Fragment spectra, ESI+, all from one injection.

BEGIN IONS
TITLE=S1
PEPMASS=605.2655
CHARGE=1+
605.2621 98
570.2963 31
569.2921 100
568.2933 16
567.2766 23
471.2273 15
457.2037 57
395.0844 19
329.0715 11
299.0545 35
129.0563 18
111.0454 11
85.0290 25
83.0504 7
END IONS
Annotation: Mass differences fit HCl to 569.2921. Fragments with one fitting formula: 85.0290 C4H5O2+. Formula: undetermined. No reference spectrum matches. Retention 4.0 min.

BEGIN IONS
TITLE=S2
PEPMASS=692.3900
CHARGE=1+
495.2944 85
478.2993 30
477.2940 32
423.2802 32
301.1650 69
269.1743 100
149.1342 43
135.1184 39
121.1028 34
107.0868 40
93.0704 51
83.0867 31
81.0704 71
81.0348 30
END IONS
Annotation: Fragments with one fitting formula: 93.0704 C7H9+, 81.0704 C6H9+. Formula: undetermined. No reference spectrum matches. Retention 4.5 min.

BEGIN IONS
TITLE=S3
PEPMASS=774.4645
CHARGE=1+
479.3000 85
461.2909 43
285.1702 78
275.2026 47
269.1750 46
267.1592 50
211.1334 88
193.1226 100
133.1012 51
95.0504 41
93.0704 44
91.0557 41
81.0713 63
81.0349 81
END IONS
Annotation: Fragments with one fitting formula: 133.1012 C10H13+, 93.0704 C7H9+. Formula: undetermined. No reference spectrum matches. Retention 4.7 min.

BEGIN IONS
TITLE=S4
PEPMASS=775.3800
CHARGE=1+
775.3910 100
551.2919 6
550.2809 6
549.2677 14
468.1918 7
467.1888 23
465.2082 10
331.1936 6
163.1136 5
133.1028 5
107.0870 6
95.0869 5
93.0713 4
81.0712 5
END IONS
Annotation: Formula: undetermined. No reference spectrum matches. Retention 5.1 min.

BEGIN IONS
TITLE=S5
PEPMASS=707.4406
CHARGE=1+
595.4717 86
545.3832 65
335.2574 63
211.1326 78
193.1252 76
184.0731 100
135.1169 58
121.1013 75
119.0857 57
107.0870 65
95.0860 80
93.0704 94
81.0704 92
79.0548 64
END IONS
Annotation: Fragments with one fitting formula: 135.1169 C10H15+, 121.1013 C9H13+, 119.0857 C9H11+, 95.0860 C7H11+, 93.0704 C7H9+, 81.0704 C6H9+, 79.0548 C6H7+. Formula: undetermined. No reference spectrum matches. Retention 5.2 min.

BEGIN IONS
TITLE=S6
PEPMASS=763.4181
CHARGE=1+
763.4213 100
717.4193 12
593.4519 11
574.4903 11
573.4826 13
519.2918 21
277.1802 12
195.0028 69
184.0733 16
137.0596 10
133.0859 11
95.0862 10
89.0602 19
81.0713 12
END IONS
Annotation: Fragments with one fitting formula: 95.0862 C7H11+, 89.0602 C4H9O2+. Formula: undetermined. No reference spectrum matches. Retention 5.3 min.

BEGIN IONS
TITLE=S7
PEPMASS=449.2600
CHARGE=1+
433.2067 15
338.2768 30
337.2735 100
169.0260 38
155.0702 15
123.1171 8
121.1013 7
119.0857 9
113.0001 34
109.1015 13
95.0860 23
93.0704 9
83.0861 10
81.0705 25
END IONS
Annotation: Fragments with one fitting formula: 123.1171 C9H15+, 121.1013 C9H13+, 119.0857 C9H11+, 109.1015 C8H13+, 95.0860 C7H11+, 93.0704 C7H9+, 83.0861 C6H11+, 81.0705 C6H9+. Formula: undetermined. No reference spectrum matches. Retention 5.4 min.

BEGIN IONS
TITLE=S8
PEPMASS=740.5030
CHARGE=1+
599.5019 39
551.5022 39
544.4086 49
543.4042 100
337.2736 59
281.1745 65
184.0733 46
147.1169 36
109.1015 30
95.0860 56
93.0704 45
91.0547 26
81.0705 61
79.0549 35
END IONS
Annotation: Fragments with one fitting formula: 147.1169 C11H15+, 109.1015 C8H13+, 95.0860 C7H11+, 93.0704 C7H9+, 91.0547 C7H7+, 81.0705 C6H9+, 79.0549 C6H7+. Formula: undetermined. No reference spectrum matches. Retention 5.8 min.

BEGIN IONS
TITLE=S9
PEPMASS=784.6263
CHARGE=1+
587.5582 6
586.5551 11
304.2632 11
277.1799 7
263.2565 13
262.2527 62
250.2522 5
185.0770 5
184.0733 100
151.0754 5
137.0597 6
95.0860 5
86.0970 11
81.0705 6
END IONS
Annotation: Fragments with one fitting formula: 95.0860 C7H11+, 86.0970 C5H12N+, 81.0705 C6H9+. Formula: undetermined. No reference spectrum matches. Retention 5.8 min.

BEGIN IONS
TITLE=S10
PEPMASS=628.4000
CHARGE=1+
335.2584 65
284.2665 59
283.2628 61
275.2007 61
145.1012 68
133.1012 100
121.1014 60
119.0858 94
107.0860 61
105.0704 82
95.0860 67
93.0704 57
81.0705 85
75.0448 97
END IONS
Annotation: Fragments with one fitting formula: 145.1012 C11H13+, 133.1012 C10H13+, 121.1014 C9H13+, 119.0858 C9H11+, 107.0860 C8H11+, 105.0704 C8H9+, 95.0860 C7H11+, 93.0704 C7H9+, 81.0705 C6H9+, 75.0448 C3H7O2+. Ranked ion formulas (unconfirmed): C40H54NO5+, score 0.43. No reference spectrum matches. Retention 5.8 min.

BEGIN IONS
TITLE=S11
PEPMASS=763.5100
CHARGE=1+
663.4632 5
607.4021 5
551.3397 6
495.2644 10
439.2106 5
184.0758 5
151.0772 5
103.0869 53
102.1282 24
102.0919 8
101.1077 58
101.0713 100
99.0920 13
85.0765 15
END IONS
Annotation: Fragments with one fitting formula: 103.0869 C4H11N2O+, 102.1282 C6H16N+, 102.0919 C5H12NO+, 101.1077 C5H13N2+, 101.0713 C4H9N2O+, 99.0920 C5H11N2+, 85.0765 C4H9N2+. Formula: undetermined. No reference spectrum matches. Retention 6.0 min.

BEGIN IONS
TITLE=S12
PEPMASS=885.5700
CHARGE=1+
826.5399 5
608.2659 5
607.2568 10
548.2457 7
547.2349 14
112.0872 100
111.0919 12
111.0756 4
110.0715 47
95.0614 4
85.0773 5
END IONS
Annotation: Fragments with one fitting formula: 112.0872 C5H10N3+, 111.0919 C6H11N2+, 110.0715 C5H8N3+. Formula: undetermined. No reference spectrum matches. Retention 6.3 min.

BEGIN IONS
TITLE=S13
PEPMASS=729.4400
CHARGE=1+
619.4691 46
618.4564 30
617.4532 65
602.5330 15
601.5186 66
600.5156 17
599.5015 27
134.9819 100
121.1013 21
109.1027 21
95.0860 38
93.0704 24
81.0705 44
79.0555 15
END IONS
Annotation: Fragments with one fitting formula: 121.1013 C9H13+, 95.0860 C7H11+, 93.0704 C7H9+, 81.0705 C6H9+. Formula: undetermined. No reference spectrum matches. Retention 6.4 min.

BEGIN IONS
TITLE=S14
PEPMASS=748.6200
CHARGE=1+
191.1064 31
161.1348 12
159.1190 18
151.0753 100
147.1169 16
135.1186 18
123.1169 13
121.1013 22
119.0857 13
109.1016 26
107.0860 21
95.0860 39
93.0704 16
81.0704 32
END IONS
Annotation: Fragments with one fitting formula: 147.1169 C11H15+, 123.1169 C9H15+, 121.1013 C9H13+, 119.0857 C9H11+, 109.1016 C8H13+, 107.0860 C8H11+, 95.0860 C7H11+, 93.0704 C7H9+, 81.0704 C6H9+. Formula: undetermined. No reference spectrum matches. Retention 6.5 min.

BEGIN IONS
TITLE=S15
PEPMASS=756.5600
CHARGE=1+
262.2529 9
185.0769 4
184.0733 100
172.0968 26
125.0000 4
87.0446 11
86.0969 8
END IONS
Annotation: Fragments with one fitting formula: 87.0446 C4H7O2+, 86.0969 C5H12N+. Formula: undetermined. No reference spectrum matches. Retention 7.1 min.

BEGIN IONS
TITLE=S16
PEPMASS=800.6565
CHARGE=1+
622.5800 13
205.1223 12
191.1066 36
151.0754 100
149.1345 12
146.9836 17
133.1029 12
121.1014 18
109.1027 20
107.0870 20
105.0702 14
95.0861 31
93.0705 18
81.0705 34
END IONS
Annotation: Fragments with one fitting formula: 121.1014 C9H13+, 105.0702 C8H9+, 95.0861 C7H11+, 93.0705 C7H9+, 81.0705 C6H9+. Formula: undetermined. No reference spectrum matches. Retention 7.6 min.

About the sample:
Sample origin: Zea mays
Acquired on: Q-Exactive
Health: healthy
Method: Q-Exactive LC-MS/MS
Title: 3D-Maize I
